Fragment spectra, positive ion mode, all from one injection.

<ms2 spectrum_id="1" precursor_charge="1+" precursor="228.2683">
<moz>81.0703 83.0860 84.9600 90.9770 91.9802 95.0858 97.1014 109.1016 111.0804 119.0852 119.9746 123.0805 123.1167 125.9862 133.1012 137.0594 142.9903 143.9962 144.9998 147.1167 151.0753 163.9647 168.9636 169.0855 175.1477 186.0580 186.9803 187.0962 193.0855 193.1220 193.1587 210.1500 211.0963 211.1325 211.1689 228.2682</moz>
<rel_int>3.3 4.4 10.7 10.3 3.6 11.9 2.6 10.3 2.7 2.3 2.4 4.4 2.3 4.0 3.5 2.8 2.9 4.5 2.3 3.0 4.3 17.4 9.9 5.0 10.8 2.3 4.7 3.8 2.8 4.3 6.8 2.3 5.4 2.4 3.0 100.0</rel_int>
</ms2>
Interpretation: Tentative composition C15H34N+. The call may need more than this one scan. The spectrum may be mixed. Eluted at 33 s. CE 25.

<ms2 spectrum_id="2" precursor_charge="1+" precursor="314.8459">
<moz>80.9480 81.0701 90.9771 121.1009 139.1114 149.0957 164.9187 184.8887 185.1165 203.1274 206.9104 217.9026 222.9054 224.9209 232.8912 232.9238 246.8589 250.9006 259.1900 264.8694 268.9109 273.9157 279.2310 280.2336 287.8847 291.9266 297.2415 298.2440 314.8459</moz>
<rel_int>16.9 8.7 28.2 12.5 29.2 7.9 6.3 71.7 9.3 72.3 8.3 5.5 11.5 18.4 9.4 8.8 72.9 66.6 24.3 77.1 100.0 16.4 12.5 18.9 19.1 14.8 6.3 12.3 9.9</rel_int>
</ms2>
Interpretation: Reads as inorganic or metal-containing ion. The spectrum may be mixed. Eluted at 8 s. CE 25.

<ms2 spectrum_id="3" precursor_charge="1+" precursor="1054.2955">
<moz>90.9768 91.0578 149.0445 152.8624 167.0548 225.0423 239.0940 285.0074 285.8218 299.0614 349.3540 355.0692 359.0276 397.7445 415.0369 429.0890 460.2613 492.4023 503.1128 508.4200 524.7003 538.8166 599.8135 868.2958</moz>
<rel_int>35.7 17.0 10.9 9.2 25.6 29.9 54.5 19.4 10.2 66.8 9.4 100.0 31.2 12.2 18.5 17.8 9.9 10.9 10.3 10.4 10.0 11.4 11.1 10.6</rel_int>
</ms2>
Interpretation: Reads as siloxane background ion. Eluted at 31 s. CE 25.

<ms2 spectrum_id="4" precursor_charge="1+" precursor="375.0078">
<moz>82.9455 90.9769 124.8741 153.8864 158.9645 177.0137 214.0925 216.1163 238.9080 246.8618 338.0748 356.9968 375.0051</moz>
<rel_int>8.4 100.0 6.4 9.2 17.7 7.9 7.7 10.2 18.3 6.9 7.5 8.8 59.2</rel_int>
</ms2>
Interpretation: Reads as inorganic or metal-containing ion. Eluted at 10 s. CE 25.

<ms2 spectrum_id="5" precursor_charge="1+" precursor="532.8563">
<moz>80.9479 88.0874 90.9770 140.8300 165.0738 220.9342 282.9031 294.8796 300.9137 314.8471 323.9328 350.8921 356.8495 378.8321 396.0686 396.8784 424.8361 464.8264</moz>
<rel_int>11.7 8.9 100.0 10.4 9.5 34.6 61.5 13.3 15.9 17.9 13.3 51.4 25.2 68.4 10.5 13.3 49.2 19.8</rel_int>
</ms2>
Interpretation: Reads as inorganic or metal-containing ion. Eluted at 23 s. CE 25.

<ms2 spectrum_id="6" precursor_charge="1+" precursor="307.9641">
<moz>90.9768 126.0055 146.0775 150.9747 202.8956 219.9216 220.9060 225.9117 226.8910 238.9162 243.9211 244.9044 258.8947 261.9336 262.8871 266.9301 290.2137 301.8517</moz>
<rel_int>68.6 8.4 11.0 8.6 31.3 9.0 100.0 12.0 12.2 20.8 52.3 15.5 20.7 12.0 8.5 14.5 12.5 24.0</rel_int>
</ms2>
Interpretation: Reads as inorganic or metal-containing ion. The spectrum may be mixed. Eluted at 8 s. CE 25.

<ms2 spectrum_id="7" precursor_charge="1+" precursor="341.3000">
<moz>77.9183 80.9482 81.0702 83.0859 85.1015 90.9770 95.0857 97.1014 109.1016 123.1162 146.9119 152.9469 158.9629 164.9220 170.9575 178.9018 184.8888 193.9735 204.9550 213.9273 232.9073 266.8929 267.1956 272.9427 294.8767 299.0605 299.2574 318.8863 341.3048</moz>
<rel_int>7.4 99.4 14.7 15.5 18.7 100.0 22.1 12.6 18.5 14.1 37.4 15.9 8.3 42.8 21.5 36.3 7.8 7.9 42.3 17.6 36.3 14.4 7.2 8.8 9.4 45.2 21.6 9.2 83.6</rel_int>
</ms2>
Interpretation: Fragments with one fitting formula: 109.1016 C8H13+, 95.0857 C7H11+, 85.1015 C6H13+. No formula scored well. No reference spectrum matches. Eluted at 11 s. CE 25.

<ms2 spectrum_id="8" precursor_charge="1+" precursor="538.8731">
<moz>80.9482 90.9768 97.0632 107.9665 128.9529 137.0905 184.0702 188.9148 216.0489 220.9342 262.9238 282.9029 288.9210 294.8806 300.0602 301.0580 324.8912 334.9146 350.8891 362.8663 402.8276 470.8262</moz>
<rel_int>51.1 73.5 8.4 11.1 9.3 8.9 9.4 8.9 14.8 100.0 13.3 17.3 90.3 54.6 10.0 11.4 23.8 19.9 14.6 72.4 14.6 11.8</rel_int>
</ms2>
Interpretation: Reads as inorganic or metal-containing ion. Eluted at 17 s. CE 25.

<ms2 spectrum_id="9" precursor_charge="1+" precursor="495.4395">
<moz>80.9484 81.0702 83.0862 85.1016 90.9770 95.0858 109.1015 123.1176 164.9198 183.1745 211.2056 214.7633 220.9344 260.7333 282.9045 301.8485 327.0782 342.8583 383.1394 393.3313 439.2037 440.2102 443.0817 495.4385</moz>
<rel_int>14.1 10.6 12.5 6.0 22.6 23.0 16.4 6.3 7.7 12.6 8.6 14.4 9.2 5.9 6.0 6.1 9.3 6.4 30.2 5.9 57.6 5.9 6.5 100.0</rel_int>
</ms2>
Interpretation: Fragments with one fitting formula: 109.1015 C8H13+, 95.0858 C7H11+, 81.0702 C6H9+. No formula scored well. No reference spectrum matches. Eluted at 26 s. CE 25.

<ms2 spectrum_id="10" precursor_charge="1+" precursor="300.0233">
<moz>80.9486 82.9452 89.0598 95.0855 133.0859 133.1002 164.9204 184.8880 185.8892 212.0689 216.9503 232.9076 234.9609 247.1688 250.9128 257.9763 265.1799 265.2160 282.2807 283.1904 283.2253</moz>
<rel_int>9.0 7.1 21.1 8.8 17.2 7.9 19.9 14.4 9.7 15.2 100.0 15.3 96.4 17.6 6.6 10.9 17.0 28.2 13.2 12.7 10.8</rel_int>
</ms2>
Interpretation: Fragments with one fitting formula: 95.0855 C7H11+, 89.0598 C4H9O2+. Possible markers: 89.0598 (polyethylene glycol unit). No formula scored well. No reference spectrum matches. The spectrum may be mixed. Eluted at 32 s. CE 25.

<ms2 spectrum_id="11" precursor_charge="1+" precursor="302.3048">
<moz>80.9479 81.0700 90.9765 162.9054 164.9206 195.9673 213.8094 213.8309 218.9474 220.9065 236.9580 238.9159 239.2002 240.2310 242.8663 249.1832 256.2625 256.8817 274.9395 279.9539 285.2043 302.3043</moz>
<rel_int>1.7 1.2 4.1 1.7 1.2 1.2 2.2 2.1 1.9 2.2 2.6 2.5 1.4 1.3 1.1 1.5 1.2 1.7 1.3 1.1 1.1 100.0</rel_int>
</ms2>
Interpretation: Tentative composition C18H40NO2+. Eluted at 9 s. CE 25.

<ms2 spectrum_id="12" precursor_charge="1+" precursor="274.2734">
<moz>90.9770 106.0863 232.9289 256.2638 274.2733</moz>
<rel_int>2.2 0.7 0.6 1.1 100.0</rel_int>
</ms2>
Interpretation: Neutral losses: H2O to 256.2638. Assigned ions: 256.2638 C16H34NO+, 106.0863 C4H12NO2+. Tentative composition C16H36NO2+. Eluted at 23 s. CE 25.

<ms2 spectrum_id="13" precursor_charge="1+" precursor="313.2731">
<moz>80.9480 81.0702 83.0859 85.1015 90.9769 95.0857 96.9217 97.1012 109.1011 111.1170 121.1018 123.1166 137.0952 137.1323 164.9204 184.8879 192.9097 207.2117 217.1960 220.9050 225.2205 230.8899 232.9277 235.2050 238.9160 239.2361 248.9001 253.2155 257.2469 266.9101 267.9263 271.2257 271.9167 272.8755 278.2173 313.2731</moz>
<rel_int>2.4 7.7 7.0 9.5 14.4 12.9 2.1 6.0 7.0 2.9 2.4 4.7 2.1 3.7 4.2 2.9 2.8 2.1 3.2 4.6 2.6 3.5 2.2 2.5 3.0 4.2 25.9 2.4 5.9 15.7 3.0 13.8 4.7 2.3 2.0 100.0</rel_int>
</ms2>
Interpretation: Fragments: 95.0857 C7H11+, 85.1015 C6H13+. The ion is C19H37O3+. Eluted at 19 s. CE 25.

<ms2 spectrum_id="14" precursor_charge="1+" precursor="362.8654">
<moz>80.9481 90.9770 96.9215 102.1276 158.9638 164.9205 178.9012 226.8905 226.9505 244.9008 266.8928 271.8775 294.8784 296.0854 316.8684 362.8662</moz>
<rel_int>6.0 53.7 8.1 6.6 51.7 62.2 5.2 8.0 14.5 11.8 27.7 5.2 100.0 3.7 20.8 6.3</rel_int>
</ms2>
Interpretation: Reads as inorganic or metal-containing ion. Eluted at 31 s. CE 25.

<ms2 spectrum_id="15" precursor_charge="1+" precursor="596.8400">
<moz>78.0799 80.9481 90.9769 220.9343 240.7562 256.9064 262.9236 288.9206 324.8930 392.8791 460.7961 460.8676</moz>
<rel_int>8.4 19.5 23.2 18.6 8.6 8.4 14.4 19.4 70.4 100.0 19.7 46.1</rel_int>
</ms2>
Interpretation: Reads as inorganic or metal-containing ion. Eluted at 32 s. CE 25.

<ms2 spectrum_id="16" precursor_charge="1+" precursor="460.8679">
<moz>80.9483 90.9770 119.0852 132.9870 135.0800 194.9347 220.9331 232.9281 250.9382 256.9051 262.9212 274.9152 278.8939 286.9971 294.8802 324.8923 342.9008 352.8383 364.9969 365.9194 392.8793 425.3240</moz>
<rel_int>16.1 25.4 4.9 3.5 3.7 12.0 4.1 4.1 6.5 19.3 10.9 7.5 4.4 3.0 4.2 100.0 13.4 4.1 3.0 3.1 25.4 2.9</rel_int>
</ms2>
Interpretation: Reads as inorganic or metal-containing ion. Eluted at 33 s. CE 25.

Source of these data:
Organism or sample type: Homo sapiens
MS platform: ABI Sciex 6600 TripleTOF
Study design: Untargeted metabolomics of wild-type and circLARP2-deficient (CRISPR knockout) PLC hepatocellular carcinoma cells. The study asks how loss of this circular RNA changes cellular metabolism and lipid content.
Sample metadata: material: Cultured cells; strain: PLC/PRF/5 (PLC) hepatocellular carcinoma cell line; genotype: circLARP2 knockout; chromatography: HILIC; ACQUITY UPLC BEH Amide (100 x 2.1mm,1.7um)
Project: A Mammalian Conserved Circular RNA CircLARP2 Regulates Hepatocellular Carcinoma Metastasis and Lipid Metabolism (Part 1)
